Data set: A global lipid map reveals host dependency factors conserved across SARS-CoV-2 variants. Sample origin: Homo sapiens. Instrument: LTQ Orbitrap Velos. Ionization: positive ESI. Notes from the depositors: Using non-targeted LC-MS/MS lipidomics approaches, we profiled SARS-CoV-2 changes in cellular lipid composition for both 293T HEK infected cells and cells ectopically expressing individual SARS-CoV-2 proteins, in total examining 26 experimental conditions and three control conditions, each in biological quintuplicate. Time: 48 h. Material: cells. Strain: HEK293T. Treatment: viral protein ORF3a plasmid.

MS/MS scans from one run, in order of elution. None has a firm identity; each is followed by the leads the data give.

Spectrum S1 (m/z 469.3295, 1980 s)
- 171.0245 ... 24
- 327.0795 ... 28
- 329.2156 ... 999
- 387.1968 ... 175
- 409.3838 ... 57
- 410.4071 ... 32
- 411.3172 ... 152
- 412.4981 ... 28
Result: Tentative composition C28H46NaO4+. This scan alone may not settle the call. Much of the strong signal is not assigned to this ion.

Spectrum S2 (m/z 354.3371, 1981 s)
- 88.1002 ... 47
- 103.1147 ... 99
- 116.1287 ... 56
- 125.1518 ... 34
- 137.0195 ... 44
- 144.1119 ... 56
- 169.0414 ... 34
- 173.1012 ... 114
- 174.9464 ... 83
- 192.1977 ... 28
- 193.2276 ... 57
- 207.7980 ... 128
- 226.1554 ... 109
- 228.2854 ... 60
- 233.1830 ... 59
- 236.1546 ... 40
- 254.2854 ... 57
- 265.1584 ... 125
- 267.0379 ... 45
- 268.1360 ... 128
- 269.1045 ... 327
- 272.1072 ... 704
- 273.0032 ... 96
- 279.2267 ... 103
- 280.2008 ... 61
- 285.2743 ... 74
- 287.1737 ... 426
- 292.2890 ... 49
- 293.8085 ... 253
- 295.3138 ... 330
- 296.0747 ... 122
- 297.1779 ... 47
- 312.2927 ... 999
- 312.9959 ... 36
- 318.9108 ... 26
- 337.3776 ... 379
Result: Tentative composition C22H44NO2+. Much of the strong signal is not assigned to this ion.

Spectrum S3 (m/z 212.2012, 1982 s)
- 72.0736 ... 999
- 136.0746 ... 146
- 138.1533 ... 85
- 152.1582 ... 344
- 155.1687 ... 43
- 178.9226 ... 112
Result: Tentative composition C13H26NO+. Much of the strong signal is not assigned to this ion.

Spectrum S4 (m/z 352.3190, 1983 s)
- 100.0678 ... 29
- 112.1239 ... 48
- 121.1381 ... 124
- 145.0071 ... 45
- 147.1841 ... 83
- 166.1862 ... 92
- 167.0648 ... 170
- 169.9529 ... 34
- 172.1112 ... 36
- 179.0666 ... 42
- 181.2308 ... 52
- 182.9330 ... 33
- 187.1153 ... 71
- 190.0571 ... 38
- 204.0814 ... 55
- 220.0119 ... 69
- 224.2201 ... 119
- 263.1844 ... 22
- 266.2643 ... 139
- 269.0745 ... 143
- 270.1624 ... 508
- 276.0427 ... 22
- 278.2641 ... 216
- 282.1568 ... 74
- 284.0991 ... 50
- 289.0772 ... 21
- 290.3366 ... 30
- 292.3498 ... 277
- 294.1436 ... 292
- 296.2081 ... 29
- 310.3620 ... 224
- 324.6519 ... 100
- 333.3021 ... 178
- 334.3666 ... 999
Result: Tentative composition C20H43NNaO2+. Another ion of the same compound would help confirm this. Much of the strong signal is not assigned to this ion.

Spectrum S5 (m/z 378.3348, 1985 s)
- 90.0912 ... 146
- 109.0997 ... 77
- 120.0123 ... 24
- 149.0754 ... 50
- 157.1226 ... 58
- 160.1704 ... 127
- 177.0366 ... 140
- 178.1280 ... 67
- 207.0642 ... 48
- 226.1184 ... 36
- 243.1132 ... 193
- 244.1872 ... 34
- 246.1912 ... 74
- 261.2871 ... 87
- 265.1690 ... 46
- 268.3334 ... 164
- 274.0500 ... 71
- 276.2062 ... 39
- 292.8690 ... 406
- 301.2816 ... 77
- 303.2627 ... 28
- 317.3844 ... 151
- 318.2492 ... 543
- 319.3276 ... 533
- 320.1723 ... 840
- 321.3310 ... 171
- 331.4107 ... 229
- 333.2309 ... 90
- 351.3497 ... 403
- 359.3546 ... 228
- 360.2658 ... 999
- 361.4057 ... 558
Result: The ion is C22H45NNaO2+. Another ion of the same compound would help confirm this. Much of the strong signal is not assigned to this ion.

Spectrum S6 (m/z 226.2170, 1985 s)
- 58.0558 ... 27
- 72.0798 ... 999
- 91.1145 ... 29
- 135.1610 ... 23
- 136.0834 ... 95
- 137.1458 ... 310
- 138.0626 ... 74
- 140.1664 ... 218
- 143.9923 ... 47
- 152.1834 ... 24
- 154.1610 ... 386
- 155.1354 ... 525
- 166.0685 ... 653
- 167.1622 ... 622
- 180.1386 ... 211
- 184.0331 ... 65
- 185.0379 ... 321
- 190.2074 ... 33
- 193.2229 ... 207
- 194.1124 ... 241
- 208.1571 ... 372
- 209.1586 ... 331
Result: Tentative composition C14H28NO+. This scan alone may not settle the call. Much of the strong signal is not assigned to this ion.

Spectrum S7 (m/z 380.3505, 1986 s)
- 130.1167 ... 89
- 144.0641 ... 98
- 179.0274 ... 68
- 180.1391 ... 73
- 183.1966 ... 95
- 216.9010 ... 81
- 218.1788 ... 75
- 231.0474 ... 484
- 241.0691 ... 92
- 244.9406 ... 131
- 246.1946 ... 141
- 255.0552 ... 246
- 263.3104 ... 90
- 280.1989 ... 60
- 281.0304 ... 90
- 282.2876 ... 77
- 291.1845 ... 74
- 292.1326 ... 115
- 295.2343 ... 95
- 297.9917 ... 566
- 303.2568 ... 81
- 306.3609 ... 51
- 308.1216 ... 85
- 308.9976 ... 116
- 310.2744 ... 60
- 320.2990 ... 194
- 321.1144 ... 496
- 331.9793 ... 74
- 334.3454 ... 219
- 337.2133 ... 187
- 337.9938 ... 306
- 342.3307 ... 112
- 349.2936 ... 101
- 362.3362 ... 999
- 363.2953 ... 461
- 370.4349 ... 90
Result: The ion is C22H47NNaO2+. Another ion of the same compound would help confirm this.

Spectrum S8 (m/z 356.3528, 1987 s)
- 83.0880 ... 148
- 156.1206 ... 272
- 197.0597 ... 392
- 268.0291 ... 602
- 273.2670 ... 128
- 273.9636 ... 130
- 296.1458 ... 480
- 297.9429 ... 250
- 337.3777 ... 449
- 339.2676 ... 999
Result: Tentative composition C22H46NO2+. Much of the strong signal is not assigned to this ion.
